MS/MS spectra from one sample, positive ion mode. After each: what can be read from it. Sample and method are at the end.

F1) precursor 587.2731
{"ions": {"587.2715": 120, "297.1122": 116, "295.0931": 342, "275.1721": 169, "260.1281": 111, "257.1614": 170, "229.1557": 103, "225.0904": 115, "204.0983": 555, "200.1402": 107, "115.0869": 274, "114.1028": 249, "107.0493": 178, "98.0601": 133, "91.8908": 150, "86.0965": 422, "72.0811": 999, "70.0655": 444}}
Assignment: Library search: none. No formula scored well. Small ions: 115.0869 C5H11N2O+, 114.1028 C5H12N3+, 107.0493 C7H7O+, 98.0601 C5H8NO+, 86.0965 C5H12N+, 72.0811 C4H10N+, 70.0655 C4H8N+. Retention time: 2.8 min.

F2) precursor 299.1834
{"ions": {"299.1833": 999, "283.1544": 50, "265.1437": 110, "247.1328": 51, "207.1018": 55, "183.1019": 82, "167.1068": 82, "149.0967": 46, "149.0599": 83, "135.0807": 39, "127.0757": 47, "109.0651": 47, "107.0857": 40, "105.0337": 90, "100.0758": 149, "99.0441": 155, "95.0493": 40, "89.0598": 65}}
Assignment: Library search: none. No formula scored well. Small ions: 107.0857 C8H11+, 100.0758 C5H10NO+, 99.0441 C5H7O2+, 95.0493 C6H7O+, 89.0598 C4H9O2+. Retention time: 3.0 min.

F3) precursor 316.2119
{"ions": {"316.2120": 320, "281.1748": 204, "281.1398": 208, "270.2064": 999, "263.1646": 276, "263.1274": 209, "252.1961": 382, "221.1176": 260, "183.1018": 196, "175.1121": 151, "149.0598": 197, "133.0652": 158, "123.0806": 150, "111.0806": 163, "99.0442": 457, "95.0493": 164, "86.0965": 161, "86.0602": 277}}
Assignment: Ion formula probably C16H30NO5+. Retention time: 2.9 min.
Assigned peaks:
  m/z 316.2120 C16H30NO5+ precursor
  m/z 281.1748 C16H25O4+
  m/z 270.2064 C15H28NO3+
  m/z 263.1646 C16H23O3+
  m/z 252.1961 C15H26NO2+
  m/z 221.1176 C13H17O3+
  m/z 183.1018 C10H15O3+
  m/z 149.0598 C9H9O2+
  m/z 133.0652 C9H9O+
  m/z 123.0806 C8H11O+
  m/z 111.0806 C7H11O+
  m/z 99.0442 C5H7O2+
  m/z 95.0493 C6H7O+
  m/z 86.0965 C5H12N+
  m/z 86.0602 C4H8NO+
Chance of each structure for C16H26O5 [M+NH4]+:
  Artemether, COC1OC2OC3(C)CCC4C(C)CCC(C1C)C24OO3 30%
  COC1OC(OC(C)=O)C23OCCC2C(C)CCC3C1C 6%
  other 64%

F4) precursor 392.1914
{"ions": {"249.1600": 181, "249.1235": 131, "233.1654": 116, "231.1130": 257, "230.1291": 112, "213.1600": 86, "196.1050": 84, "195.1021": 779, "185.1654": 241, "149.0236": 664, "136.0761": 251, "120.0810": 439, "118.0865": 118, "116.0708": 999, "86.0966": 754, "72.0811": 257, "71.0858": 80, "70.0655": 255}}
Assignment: The ion is C17H30NO9+. A better scan would help confirm this. Retention time: 2.3 min.
Assigned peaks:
  m/z 195.1021 C11H15O3+
  m/z 149.0236 C8H5O3+
  m/z 71.0858 C5H11+

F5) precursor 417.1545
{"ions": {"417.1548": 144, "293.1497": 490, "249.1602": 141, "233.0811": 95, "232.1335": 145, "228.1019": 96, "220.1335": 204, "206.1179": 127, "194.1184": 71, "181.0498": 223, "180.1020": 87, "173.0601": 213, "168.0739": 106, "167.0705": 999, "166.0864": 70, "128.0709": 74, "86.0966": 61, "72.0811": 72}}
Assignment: The ion is C22H25O8+. A better scan would help confirm this. Retention time: 3.1 min.
Assigned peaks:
  m/z 417.1548 C22H25O8+ precursor
  m/z 233.0811 C13H13O4+
  m/z 181.0498 C9H9O4+
  m/z 173.0601 C11H9O2+
  m/z 167.0705 C9H11O3+
Chance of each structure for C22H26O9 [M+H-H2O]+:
  Ciwujiatone, COc1cc(C(=O)C2COC(c3cc(OC)c(O)c(OC)c3)C2CO)cc(OC)c1O 30%
  other 70%

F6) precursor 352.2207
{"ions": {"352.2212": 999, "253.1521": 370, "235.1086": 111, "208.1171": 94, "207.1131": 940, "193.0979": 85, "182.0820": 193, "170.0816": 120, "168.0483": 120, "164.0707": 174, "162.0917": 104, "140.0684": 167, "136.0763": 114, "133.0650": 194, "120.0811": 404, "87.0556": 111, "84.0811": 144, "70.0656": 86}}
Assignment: C16H31N3NaO4+; most likely C16H31N3O4 as [M+Na]+. No structure assigned. Retention time: 2.4 min.
Assigned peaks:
  m/z 352.2212 C16H31N3NaO4+ precursor
  m/z 253.1521 C11H22N2NaO3+
  m/z 193.0979 C10H13N2O2+
  m/z 182.0820 C9H12NO3+
  m/z 170.0816 C8H12NO3+
  m/z 164.0707 C9H10NO2+
  m/z 162.0917 C10H12NO+
  m/z 140.0684 C5H11NNaO2+
  m/z 136.0763 C8H10NO+
  m/z 133.0650 C9H9O+
  m/z 120.0811 C8H10N+
  m/z 87.0556 C3H7N2O+
  m/z 84.0811 C5H10N+
  m/z 70.0656 C4H8N+

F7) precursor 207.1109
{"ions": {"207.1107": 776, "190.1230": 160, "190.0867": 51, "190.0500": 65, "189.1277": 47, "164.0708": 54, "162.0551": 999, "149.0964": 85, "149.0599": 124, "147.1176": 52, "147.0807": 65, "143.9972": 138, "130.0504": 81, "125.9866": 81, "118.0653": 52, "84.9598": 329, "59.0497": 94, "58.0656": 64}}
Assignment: The ion is C9H16N2NaO2+. Another ion of the same compound would help confirm this. Much of the strong signal is not assigned to this ion. Retention time: 2.0 min.

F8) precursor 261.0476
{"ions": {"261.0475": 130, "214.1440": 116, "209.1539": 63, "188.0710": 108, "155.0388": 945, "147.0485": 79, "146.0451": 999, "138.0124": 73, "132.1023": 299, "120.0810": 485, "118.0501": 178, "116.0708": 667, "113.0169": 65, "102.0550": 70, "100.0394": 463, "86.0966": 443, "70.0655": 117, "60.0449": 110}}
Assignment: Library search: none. No formula scored well. Small ions: 146.0451 C5H8NO4+, 118.0501 C4H8NO3+, 102.0550 C4H8NO2+, 100.0394 C4H6NO2+, 70.0655 C4H8N+, 60.0449 C2H6NO+. Retention time: 2.1 min.

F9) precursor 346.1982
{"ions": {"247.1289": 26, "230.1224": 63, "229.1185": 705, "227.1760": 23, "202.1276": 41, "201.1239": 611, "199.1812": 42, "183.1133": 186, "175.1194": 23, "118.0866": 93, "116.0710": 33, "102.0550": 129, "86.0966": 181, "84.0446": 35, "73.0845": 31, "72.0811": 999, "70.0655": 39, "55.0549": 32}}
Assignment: C15H28N3O6+; most likely C15H27N3O6 as [M+H]+. No structure assigned. Retention time: 1.5 min.
Assigned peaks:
  m/z 229.1185 C10H17N2O4+
  m/z 201.1239 C9H17N2O3+
  m/z 199.1812 C11H23N2O+
  m/z 183.1133 C9H15N2O2+
  m/z 118.0866 C5H12NO2+
  m/z 102.0550 C4H8NO2+
  m/z 86.0966 C5H12N+
  m/z 72.0811 C4H10N+
Chance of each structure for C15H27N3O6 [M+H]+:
  Val-Glu-Val, CC(C)C(N)C(=O)NC(CCC(=O)O)C(=O)NC(C(=O)O)C(C)C 28%
  Glu-Val-Val, CC(C)C(NC(=O)C(NC(=O)C(N)CCC(=O)O)C(C)C)C(=O)O 10%
  other 62%

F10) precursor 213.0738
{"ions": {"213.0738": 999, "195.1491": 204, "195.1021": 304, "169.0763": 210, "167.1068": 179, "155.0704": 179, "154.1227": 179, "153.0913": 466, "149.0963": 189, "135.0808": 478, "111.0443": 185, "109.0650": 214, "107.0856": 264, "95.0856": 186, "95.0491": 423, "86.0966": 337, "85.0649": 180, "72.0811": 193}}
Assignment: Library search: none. No formula scored well. Small ions: 95.0856 C7H11+, 95.0491 C6H7O+, 85.0649 C5H9O+. Retention time: 2.1 min.

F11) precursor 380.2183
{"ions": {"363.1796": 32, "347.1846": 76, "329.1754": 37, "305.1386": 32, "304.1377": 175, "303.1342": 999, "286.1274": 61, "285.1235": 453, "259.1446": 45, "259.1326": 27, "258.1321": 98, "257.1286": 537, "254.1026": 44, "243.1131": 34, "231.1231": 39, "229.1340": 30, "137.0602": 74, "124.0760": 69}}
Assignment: Ion formula probably C19H30N3O5+. Retention time: 3.3 min.
Assigned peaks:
  m/z 303.1342 C16H19N2O4+
  m/z 285.1235 C16H17N2O3+
  m/z 259.1446 C15H19N2O2+
  m/z 254.1026 C12H16NO5+
  m/z 137.0602 C8H9O2+
  m/z 124.0760 C7H10NO+

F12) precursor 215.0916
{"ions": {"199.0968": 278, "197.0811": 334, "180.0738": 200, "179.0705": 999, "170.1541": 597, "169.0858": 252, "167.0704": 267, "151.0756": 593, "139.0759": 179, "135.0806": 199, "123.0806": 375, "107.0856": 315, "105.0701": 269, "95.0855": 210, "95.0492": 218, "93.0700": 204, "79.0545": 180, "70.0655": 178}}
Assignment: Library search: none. No formula scored well. Neutral losses: H2O to 197.0811, 2 H2O to 179.0705, CH2O2 to 169.0858, CH2O2 + H2O to 151.0756. Small ions: 139.0759 C8H11O2+, 135.0806 C9H11O+, 123.0806 C8H11O+, 107.0856 C8H11+, 105.0701 C8H9+, 95.0855 C7H11+, 95.0492 C6H7O+, 93.0700 C7H9+, 79.0545 C6H7+, 70.0655 C4H8N+. Retention time: 1.3 min.

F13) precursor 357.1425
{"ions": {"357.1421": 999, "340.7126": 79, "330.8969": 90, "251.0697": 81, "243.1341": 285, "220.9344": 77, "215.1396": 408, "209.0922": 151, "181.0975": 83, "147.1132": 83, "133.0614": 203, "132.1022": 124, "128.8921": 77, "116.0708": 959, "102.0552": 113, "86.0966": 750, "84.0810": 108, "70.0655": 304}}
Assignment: Ion formula probably C17H22N2NaO5+. Another ion of the same compound would help confirm this. Retention time: 1.3 min.
Assigned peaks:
  m/z 357.1421 C17H22N2NaO5+ precursor
  m/z 243.1341 C11H19N2O4+
  m/z 215.1396 C10H19N2O3+
  m/z 209.0922 C10H13N2O3+
  m/z 181.0975 C9H13N2O2+
  m/z 147.1132 C6H15N2O2+
  m/z 133.0614 C4H9N2O3+
  m/z 132.1022 C6H14NO2+
  m/z 116.0708 C5H10NO2+
  m/z 102.0552 C4H8NO2+
  m/z 86.0966 C5H12N+
  m/z 84.0810 C5H10N+
  m/z 70.0655 C4H8N+

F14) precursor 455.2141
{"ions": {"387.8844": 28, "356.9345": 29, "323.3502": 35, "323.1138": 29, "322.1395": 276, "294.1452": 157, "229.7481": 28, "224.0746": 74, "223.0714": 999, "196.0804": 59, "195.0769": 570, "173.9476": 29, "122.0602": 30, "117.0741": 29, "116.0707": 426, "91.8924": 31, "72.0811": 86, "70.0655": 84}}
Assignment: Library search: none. Ranked ion formulas (unconfirmed): C20H31N4O8+ (score 0.18, explains 71%). Small ions: 116.0707 C5H10NO2+, 72.0811 C4H10N+, 70.0655 C4H8N+. Retention time: 1.9 min.

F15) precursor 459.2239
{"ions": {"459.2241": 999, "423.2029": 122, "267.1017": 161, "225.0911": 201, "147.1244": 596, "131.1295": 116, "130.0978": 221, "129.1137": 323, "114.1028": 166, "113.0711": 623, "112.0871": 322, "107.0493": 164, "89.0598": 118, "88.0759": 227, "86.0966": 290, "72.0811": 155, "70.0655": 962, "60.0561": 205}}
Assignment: Ion formula probably C23H31N4O6+. Another ion of the same compound would help confirm this. Retention time: 2.8 min.
Assigned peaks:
  m/z 459.2241 C23H31N4O6+ precursor
  m/z 423.2029 C23H27N4O4+
  m/z 267.1017 C17H15O3+
  m/z 225.0911 C15H13O2+
  m/z 147.1244 C5H15N4O+
  m/z 131.1295 C5H15N4+
  m/z 130.0978 C5H12N3O+
  m/z 129.1137 C5H13N4+
  m/z 114.1028 C5H12N3+
  m/z 113.0711 C5H9N2O+
  m/z 112.0871 C5H10N3+
  m/z 107.0493 C7H7O+
  m/z 88.0759 C4H10NO+
  m/z 86.0966 C5H12N+
  m/z 72.0811 C4H10N+
  m/z 70.0655 C4H8N+

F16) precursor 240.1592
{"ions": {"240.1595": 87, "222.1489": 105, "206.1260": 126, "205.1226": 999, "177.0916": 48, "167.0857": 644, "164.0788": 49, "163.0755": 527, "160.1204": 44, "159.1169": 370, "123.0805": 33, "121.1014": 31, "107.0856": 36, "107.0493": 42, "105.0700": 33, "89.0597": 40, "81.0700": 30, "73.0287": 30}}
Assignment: [M+NH4]+ of C13H18O3, probably 2-Hydroxyibuprofen, CC(C(=O)O)c1ccc(CC(C)(C)O)cc1. Likely class: Phenylpropanoic acids. Retention time: 3.4 min.
Assigned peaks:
  m/z 240.1595 C13H22NO3+ precursor
  m/z 222.1489 C13H20NO2+
  m/z 205.1226 C13H17O2+
  m/z 177.0916 C11H13O2+
  m/z 163.0755 C10H11O2+
  m/z 159.1169 C12H15+
  m/z 107.0493 C7H7O+
Chance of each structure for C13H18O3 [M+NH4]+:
  2-Hydroxyibuprofen, CC(C(=O)O)c1ccc(CC(C)(C)O)cc1 80%
  1-Hydroxyibuprofen, CC(C(=O)O)c1ccc(C(O)C(C)C)cc1 3%
  other 17%

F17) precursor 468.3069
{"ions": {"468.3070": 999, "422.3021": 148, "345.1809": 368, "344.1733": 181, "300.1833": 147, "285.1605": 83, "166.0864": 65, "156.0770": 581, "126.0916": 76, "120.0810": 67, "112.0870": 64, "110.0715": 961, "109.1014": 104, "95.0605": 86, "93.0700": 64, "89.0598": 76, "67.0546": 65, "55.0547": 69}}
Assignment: C24H42N3O6+; most likely C24H41N3O6 as [M+H]+. No structure assigned. A better scan would help confirm this. Retention time: 3.3 min.
Assigned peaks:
  m/z 468.3070 C24H42N3O6+ precursor
  m/z 422.3021 C23H40N3O4+
  m/z 166.0864 C9H12NO2+
  m/z 156.0770 C6H10N3O2+
  m/z 126.0916 C7H12NO+
  m/z 120.0810 C8H10N+
  m/z 112.0870 C5H10N3+
  m/z 110.0715 C5H8N3+
  m/z 109.1014 C8H13+
  m/z 95.0605 C5H7N2+
  m/z 93.0700 C7H9+
  m/z 67.0546 C5H7+
  m/z 55.0547 C4H7+

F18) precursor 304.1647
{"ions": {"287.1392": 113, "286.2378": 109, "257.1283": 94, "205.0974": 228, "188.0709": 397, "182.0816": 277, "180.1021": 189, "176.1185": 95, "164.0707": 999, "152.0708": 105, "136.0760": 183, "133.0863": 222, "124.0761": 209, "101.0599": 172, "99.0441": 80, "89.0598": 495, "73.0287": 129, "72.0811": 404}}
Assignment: Tentatively Val-trp, CC(C)C(N)C(=O)NC(Cc1c[nH]c2ccccc12)C(=O)O or a related isomer (C16H21N3O3, [M+H]+). Retention time: 2.8 min.
Assigned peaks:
  m/z 287.1392 C16H19N2O3+
  m/z 257.1283 C15H17N2O2+
  m/z 205.0974 C11H13N2O2+
  m/z 188.0709 C11H10NO2+
  m/z 182.0816 C9H12NO3+
  m/z 180.1021 C10H14NO2+
  m/z 176.1185 C10H14N3+
  m/z 164.0707 C9H10NO2+
  m/z 152.0708 C8H10NO2+
  m/z 136.0760 C8H10NO+
  m/z 124.0761 C7H10NO+
  m/z 101.0599 C5H9O2+
  m/z 99.0441 C5H7O2+
  m/z 73.0287 C3H5O2+
  m/z 72.0811 C4H10N+

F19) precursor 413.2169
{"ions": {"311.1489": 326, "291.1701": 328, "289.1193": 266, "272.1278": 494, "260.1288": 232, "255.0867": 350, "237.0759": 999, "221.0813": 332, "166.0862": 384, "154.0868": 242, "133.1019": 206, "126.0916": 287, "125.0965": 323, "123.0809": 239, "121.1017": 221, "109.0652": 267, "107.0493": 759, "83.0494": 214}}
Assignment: Ion formula probably C21H33O8+. Retention time: 3.4 min.
Assigned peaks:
  m/z 311.1489 C16H23O6+
  m/z 255.0867 C12H15O6+
  m/z 237.0759 C12H13O5+
  m/z 221.0813 C12H13O4+
  m/z 133.1019 C10H13+
  m/z 125.0965 C8H13O+
  m/z 123.0809 C8H11O+
  m/z 121.1017 C9H13+
  m/z 109.0652 C7H9O+
  m/z 107.0493 C7H7O+
  m/z 83.0494 C5H7O+

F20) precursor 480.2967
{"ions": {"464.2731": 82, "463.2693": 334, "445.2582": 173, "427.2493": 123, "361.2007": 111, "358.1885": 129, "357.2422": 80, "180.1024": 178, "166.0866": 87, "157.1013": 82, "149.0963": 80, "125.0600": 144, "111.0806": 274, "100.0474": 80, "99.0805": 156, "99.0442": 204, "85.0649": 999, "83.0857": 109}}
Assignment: Ion formula probably C26H42NO7+. Retention time: 3.2 min.
Assigned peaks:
  m/z 463.2693 C26H39O7+
  m/z 445.2582 C26H37O6+
  m/z 427.2493 C26H35O5+
  m/z 361.2007 C21H29O5+
  m/z 357.2422 C23H33O3+
  m/z 180.1024 C10H14NO2+
  m/z 166.0866 C9H12NO2+
  m/z 157.1013 C12H13+
  m/z 149.0963 C10H13O+
  m/z 125.0600 C7H9O2+
  m/z 111.0806 C7H11O+
  m/z 99.0805 C6H11O+
  m/z 99.0442 C5H7O2+
  m/z 85.0649 C5H9O+
  m/z 83.0857 C6H11+

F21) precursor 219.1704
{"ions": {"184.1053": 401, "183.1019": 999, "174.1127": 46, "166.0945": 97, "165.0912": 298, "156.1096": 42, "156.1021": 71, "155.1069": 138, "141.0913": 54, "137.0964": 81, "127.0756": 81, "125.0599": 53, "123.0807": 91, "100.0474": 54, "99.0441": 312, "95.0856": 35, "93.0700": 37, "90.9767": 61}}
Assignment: Ion formula probably C10H23N2O3+. Another ion of the same compound would help confirm this. Much of the strong signal is not assigned to this ion. Retention time: 1.9 min.

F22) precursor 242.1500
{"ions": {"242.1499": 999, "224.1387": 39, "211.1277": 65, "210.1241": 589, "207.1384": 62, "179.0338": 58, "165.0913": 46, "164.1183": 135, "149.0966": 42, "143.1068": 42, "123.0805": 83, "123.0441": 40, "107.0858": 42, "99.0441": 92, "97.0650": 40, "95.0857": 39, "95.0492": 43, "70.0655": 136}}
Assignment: C11H20N3O3+; most likely C11H19N3O3 as [M+H]+. No structure assigned. A better scan would help confirm this. Retention time: 1.7 min.
Assigned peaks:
  m/z 242.1499 C11H20N3O3+ precursor
  m/z 210.1241 C10H16N3O2+
  m/z 165.0913 C10H13O2+
  m/z 164.1183 C9H14N3+
  m/z 149.0966 C10H13O+
  m/z 143.1068 C8H15O2+
  m/z 123.0805 C8H11O+
  m/z 123.0441 C7H7O2+
  m/z 107.0858 C8H11+
  m/z 99.0441 C5H7O2+
  m/z 97.0650 C6H9O+
  m/z 95.0857 C7H11+
  m/z 95.0492 C6H7O+
  m/z 70.0655 C4H8N+

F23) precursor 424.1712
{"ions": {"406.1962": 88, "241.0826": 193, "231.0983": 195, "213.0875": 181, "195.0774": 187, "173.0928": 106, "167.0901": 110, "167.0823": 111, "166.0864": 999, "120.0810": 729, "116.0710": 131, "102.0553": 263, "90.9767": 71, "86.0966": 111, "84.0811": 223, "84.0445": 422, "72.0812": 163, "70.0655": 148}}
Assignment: Tentatively Glu-Glu-Phe, NC(CCC(=O)O)C(=O)NC(CCC(=O)O)C(=O)NC(Cc1ccccc1)C(=O)O or a related isomer (C19H25N3O8, [M+H]+). Likely class: Polypeptides. Retention time: 2.1 min.
Assigned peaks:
  m/z 241.0826 C10H13N2O5+
  m/z 231.0983 C9H15N2O5+
  m/z 213.0875 C9H13N2O4+
  m/z 195.0774 C9H11N2O3+
  m/z 173.0928 C7H13N2O3+
  m/z 167.0823 C8H11N2O2+
  m/z 166.0864 C9H12NO2+
  m/z 120.0810 C8H10N+
  m/z 116.0710 C5H10NO2+
  m/z 102.0553 C4H8NO2+
  m/z 86.0966 C5H12N+
  m/z 84.0811 C5H10N+
  m/z 84.0445 C4H6NO+
  m/z 72.0812 C4H10N+
  m/z 70.0655 C4H8N+
Chance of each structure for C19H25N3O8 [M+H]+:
  Glu-Glu-Phe, NC(CCC(=O)O)C(=O)NC(CCC(=O)O)C(=O)NC(Cc1ccccc1)C(=O)O 65%
  other 35%

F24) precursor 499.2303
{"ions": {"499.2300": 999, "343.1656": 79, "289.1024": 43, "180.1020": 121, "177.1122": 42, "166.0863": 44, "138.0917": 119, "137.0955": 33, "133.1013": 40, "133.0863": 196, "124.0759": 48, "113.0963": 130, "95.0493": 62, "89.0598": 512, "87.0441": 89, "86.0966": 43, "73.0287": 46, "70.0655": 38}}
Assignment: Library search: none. No formula scored well. Small ions: 138.0917 C8H12NO+, 133.1013 C10H13+, 133.0863 C6H13O3+, 124.0759 C7H10NO+, 113.0963 C7H13O+, 95.0493 C6H7O+, 89.0598 C4H9O2+, 87.0441 C4H7O2+, 86.0966 C5H12N+, 73.0287 C3H5O2+, 70.0655 C4H8N+. Retention time: 3.2 min.

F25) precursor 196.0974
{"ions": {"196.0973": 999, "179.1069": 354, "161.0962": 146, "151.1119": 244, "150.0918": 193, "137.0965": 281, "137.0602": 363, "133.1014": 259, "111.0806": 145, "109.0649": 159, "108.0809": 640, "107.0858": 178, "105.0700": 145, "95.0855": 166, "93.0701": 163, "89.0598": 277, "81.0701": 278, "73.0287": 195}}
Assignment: C10H14NO3+; most likely C10H13NO3 as [M+H]+. No structure assigned. Retention time: 2.7 min.
Assigned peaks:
  m/z 196.0973 C10H14NO3+ precursor
  m/z 150.0918 C9H12NO+
  m/z 137.0965 C9H13O+
  m/z 137.0602 C8H9O2+
  m/z 111.0806 C7H11O+
  m/z 109.0649 C7H9O+
  m/z 108.0809 C7H10N+
  m/z 107.0858 C8H11+
  m/z 105.0700 C8H9+
  m/z 95.0855 C7H11+
  m/z 93.0701 C7H9+
  m/z 89.0598 C4H9O2+
  m/z 81.0701 C6H9+
  m/z 73.0287 C3H5O2+

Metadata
Species: Homo sapiens
Mass spectrometer: Q Exactive
Study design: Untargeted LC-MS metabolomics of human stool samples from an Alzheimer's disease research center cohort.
Material: stool
Data set: U19 Stanford ADRC Samples
Accession: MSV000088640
